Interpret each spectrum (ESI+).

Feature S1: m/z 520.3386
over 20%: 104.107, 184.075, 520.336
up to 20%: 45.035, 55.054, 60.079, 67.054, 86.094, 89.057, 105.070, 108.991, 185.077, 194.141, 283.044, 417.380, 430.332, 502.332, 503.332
Probably LPC 18:2, C26H50NO7P, as [M+H]+. Retention 856 s.
Assigned peaks: m/z 45.035 C2H5O+; m/z 55.054 C4H7+; m/z 67.054 C5H7+; m/z 104.107 C5H14NO+; m/z 502.332 C26H49NO6P+; m/z 520.336 precursor

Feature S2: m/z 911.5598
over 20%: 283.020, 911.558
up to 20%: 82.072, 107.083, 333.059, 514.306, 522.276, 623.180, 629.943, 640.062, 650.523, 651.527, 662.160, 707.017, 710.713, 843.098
Ion C47H85NaO13P+, likely [M+Na]+ of C47H85O13P; structure open. Retention 1122 s.

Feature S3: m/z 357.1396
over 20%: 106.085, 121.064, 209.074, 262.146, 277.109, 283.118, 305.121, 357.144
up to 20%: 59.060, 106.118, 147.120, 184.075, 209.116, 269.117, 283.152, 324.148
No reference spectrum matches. Formula candidates: C18H21N4O2S+ 0.10. Small ions: 106.085 C4H12NO2+, 59.060 C2H7N2+. Retention 1127 s.

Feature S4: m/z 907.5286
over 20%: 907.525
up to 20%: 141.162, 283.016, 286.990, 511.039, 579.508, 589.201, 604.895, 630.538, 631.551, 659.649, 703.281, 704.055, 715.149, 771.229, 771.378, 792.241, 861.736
Ion formula probably C47H81NaO13P+. Retention 1138 s.

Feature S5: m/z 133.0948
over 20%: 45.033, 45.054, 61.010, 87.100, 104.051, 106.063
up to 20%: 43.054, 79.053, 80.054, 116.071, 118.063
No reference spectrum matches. Formula: undetermined. Retention 1171 s.

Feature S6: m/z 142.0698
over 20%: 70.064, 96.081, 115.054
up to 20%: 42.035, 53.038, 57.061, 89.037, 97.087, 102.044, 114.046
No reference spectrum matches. Formula: undetermined. Small ions: 96.081 C6H10N+, 53.038 C4H5+, 42.035 C2H4N+. Retention 1179 s.

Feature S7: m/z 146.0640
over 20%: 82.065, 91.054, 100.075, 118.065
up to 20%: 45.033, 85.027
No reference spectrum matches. Formula: undetermined. Small ions: 82.065 C5H8N+, 45.033 C2H5O+. Retention 1244 s.

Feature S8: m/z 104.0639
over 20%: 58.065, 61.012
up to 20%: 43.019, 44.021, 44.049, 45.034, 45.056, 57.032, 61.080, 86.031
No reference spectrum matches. Formula: undetermined. Retention 1247 s.

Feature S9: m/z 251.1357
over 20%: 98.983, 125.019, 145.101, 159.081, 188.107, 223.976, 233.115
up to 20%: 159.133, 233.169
Ion formula probably C11H20N2NaO3+. This ion alone may not settle the call. Some main peaks are unassigned, so the spectrum may be mixed. Retention 1271 s.

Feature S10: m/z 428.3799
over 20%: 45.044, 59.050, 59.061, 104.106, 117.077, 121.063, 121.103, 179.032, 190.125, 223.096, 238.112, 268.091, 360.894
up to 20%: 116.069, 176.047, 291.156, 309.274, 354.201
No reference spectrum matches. Formula: undetermined. Small ions: 116.069 C5H10NO2+, 104.106 C5H14NO+, 59.061 C2H7N2+, 59.050 C3H7O+. Commonly read as 104.106 (choline), though other structures fit. Retention 1349 s.

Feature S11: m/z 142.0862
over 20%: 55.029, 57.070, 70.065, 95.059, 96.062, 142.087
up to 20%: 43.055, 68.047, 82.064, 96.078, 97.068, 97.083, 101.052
Ion C7H12NO2+, likely [M+H]+ of C7H11NO2; structure open. Retention 1361 s.

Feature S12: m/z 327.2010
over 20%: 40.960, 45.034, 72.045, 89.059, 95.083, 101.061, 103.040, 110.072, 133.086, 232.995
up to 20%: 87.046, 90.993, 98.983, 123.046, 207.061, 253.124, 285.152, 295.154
Tentatively heptaethylene glycol, OCCOCCOCCOCCOCCOCCOCCO (C14H30O8, [M+H]+). Retention 1373 s.
Assigned peaks: m/z 45.034 C2H5O+; m/z 89.059 C4H9O2+; m/z 103.040 C4H7O3+; m/z 133.086 C6H13O3+; m/z 285.152 C11H25O8+
Possible structures for C14H30O8 [M+H]+ (probability): 58% heptaethylene glycol, OCCOCCOCCOCCOCCOCCOCCO; 42% other

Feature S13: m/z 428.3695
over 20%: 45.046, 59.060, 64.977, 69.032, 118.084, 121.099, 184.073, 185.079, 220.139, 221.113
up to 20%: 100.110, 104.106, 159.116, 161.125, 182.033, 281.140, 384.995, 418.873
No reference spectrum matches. Formula: undetermined. Small ions: 104.106 C5H14NO+, 59.060 C2H7N2+. Commonly read as 104.106 (choline), though other structures fit. Retention 1390 s.

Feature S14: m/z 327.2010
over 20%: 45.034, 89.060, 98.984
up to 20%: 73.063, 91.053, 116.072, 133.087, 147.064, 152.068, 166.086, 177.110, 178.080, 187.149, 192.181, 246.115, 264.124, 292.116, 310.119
Tentatively heptaethylene glycol, OCCOCCOCCOCCOCCOCCOCCO (C14H30O8, [M+H]+). Retention 1473 s.
Assigned peaks: m/z 45.034 C2H5O+; m/z 89.060 C4H9O2+; m/z 91.053 C7H7+
Possible structures for C14H30O8 [M+H]+ (probability): 58% heptaethylene glycol, OCCOCCOCCOCCOCCOCCOCCO; 42% other

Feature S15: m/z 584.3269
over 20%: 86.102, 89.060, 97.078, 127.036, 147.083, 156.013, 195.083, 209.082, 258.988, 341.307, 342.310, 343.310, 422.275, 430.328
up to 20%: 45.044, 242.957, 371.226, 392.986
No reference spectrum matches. Formula: undetermined. Mass differences fit C6H10O5 to 422.275. Small ions: 89.060 C4H9O2+. Commonly read as 89.060 (polyethylene glycol unit), though other structures fit. Retention 1531 s.

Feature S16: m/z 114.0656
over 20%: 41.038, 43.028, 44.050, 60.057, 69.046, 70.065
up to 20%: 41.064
Ion formula C4H8N3O+; adduct and structure open. This scan alone may not settle the call. Retention 1561 s.
Assigned peaks: m/z 41.038 C3H5+; m/z 44.050 C2H6N+; m/z 69.046 C3H5N2+

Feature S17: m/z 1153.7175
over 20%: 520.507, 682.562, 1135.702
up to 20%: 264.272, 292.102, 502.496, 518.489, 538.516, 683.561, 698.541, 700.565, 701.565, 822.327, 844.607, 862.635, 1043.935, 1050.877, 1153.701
Ion C57H105N2O21+, likely [M+H]+ of C57H104N2O21; structure open. Retention 1678 s.

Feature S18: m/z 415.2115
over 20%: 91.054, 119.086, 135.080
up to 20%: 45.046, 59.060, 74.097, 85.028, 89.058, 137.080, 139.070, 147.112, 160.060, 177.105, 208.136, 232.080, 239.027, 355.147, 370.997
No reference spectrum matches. Formula: undetermined. Small ions: 147.112 C6H15N2O2+, 119.086 C9H11+, 91.054 C7H7+, 85.028 C4H5O2+, 74.097 C4H12N+, 59.060 C2H7N2+. Commonly read as 91.054 (benzyl or tropylium), though other structures fit. Retention 1704 s.

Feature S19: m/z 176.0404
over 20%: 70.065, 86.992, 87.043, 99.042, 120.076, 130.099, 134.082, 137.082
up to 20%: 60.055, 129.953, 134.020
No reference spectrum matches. Formula: undetermined. Retention 1712 s.

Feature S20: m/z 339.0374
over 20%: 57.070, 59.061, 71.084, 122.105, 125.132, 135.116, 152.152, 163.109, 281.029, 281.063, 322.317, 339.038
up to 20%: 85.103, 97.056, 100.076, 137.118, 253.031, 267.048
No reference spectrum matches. Formula: undetermined. Small ions: 125.132 C9H17+, 100.076 C5H10NO+, 59.061 C2H7N2+, 57.070 C4H9+. Retention 1744 s.

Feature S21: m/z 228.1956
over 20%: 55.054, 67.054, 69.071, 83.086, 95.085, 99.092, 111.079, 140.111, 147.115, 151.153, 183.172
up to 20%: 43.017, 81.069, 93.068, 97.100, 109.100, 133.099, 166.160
Ion C13H26NO2+, likely [M+H]+ of C13H25NO2; structure open. Retention 1780 s.
Assigned peaks: m/z 43.017 C2H3O+; m/z 55.054 C4H7+; m/z 67.054 C5H7+; m/z 69.071 C5H9+; m/z 83.086 C6H11+; m/z 95.085 C7H11+; m/z 109.100 C8H13+; m/z 111.079 C7H11O+; m/z 166.160 C11H20N+

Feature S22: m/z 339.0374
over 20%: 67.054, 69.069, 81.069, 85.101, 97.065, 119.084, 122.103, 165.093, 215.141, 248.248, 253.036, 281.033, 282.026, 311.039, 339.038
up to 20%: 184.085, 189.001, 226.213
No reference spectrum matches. Formula: undetermined. Mass differences fit C3H2O3 to 253.036. Small ions: 85.101 C6H13+, 81.069 C6H9+, 69.069 C5H9+, 67.054 C5H7+. Retention 1781 s.

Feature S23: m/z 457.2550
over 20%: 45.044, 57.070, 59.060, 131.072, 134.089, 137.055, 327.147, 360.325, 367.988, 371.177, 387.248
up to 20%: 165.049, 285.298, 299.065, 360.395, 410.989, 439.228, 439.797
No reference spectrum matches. Formula: undetermined. Small ions: 59.060 C2H7N2+, 57.070 C4H9+. Retention 1948 s.

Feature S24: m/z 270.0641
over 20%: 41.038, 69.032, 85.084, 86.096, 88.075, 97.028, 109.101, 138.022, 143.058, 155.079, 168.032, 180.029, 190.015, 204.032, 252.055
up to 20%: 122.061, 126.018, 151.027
Ion formula C8H16NO7S+; adduct and structure open. This scan alone may not settle the call. Retention 2017 s.
Assigned peaks: m/z 41.038 C3H5+; m/z 86.096 C5H12N+; m/z 88.075 C4H10NO+; m/z 97.028 C5H5O2+; m/z 109.101 C8H13+; m/z 126.018 C5H4NO3+; m/z 138.022 C3H8NO3S+; m/z 168.032 C4H10NO4S+; m/z 180.029 C8H6NO4+; m/z 204.032 C7H10NO4S+
Possible structures for C8H17NO8S [M+H-H2O]+ (probability): 43% O=C(CNCCS(=O)(=O)O)C(O)C(O)C(O)CO; 4% O=CC(NCCS(=O)(=O)O)C(O)C(O)C(O)CO (in silico); 53% other

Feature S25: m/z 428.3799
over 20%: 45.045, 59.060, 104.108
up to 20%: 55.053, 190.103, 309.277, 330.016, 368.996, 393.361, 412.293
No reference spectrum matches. Formula: undetermined. Small ions: 104.108 C5H14NO+, 59.060 C2H7N2+. Commonly read as 104.108 (choline), though other structures fit. Retention 2071 s.

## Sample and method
Source: Homo sapiens
Acquired on: 6545 Q-TOF LC/MS
Study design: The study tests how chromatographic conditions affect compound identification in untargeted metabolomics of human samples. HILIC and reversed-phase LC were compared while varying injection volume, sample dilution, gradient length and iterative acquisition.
Sample metadata: dose: 10 uL injection
Dataset: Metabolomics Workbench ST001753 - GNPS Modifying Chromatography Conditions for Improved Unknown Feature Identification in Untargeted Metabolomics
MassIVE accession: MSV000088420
